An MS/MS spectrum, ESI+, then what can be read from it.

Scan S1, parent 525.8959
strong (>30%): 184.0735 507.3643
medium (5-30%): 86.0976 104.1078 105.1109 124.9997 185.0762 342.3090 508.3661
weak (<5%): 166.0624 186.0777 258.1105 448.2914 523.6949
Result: By mass alone: 104.1078 C5H14NO+, 86.0976 C5H12N+. RT = 143 s

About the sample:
Method: reversed phase LC-QTOF
Run type: pooled QC
Data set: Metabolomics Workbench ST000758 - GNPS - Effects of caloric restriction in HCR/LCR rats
Tags: Metabolomics Workbench, ST000758, MS analysis
Repository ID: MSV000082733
